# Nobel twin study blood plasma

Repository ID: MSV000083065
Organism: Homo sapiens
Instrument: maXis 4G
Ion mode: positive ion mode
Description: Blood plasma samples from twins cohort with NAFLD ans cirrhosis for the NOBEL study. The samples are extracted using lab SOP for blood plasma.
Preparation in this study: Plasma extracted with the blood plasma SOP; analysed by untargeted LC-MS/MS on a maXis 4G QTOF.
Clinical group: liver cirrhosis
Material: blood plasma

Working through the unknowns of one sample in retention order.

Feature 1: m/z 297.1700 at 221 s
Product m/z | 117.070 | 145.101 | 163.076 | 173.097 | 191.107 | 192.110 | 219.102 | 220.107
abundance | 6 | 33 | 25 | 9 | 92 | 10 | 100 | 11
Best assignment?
Tentative formulas, best first: C16H25O5+ 0.69. The first would be C16H24O5 as [M+H]+. Assuming C16H25O5+: fragment formulas: 219.102 C13H15O3+, 191.107 C12H15O2+, 163.076 C10H11O2+, 145.101 C11H13+, 117.070 C9H9+. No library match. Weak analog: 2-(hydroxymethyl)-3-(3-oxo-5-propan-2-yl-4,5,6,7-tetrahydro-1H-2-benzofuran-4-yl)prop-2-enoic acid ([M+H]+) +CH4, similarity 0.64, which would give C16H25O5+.

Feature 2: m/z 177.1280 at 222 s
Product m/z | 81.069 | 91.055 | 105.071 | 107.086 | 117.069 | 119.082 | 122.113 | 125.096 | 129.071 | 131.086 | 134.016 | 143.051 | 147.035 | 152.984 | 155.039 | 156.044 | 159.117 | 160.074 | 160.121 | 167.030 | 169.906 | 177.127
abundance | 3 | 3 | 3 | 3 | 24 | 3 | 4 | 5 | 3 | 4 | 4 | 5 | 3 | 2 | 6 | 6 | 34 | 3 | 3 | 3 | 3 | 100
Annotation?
Tentative composition C12H17O+. A better scan would help confirm this.

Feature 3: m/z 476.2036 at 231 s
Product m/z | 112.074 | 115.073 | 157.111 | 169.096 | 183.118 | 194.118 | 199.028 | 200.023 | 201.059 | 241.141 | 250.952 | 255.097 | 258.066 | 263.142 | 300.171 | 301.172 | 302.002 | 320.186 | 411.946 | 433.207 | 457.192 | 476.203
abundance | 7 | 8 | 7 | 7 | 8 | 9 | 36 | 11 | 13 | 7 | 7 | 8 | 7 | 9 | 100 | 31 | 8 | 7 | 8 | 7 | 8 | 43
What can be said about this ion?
[M+Na]+ of C26H31NO6, probably C[N+](C)(CCC=C1c2ccccc2CCc2ccccc21)C1OC(C(=O)[O-])C(O)C(O)C1O. This ion alone may not settle the call.
Fragment ions: 112.074: C4H11NNaO+; 183.118: C14H15+; 194.118: C11H16NO2+; 241.141: C11H22NaO4+; 263.142: C17H20NaO+; 300.171: C17H25NaO3+•; 320.186: C18H26NO4+; 476.203: precursor

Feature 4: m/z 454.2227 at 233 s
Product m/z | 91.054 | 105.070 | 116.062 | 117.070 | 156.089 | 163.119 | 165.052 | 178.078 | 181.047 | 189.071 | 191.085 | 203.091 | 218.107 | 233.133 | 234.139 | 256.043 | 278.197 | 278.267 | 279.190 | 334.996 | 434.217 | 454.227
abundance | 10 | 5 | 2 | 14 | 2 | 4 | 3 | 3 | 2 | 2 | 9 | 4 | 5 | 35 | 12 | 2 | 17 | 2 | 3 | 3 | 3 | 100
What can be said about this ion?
Small ions: 117.070 C9H9+, 105.070 C8H9+, 91.054 C7H7+. Often a marker: 91.054 (benzyl or tropylium); isomers are possible. No formula scored well. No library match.

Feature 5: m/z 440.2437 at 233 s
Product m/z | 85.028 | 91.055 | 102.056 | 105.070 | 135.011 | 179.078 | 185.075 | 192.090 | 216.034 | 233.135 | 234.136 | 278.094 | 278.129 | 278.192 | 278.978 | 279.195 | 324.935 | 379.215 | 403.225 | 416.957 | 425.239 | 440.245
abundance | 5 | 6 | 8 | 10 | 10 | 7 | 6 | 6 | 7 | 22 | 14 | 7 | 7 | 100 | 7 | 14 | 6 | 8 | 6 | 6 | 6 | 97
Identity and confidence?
Tentative composition C26H34NO5+.
Fragment ions: 85.028: C4H5O2+; 91.055: C7H7+; 102.056: C4H8NO2+; 105.070: C8H9+; 278.192: C20H24N+; 440.245: precursor

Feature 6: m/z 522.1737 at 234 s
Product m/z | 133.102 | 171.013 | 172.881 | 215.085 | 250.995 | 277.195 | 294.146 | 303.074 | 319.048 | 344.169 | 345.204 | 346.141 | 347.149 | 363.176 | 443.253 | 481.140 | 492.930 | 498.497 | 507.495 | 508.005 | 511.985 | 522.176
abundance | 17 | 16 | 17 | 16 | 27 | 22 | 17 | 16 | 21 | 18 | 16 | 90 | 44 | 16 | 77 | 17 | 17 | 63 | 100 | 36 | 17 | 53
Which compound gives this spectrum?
Mass differences fit C6H8O6 to 346.141. Small ions: 133.102 C10H13+. No formula scored well. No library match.

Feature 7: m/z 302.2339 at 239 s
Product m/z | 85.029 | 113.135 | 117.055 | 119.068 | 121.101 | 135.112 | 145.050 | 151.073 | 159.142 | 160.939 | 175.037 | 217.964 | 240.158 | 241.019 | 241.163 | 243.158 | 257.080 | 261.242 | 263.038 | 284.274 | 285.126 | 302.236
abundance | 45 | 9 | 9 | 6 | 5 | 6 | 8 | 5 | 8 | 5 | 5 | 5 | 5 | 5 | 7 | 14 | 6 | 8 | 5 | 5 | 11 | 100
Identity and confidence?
Small ions: 117.055 C5H9O3+, 85.029 C4H5O2+. No formula scored well. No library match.

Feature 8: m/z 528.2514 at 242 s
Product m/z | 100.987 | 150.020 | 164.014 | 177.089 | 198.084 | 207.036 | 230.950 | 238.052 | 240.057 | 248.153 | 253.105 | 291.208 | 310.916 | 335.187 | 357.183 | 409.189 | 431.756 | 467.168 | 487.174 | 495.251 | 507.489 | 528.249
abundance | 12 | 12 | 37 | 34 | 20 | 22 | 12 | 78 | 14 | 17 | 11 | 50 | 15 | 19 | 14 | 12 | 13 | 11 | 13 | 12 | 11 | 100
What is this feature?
No formula scored well. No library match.
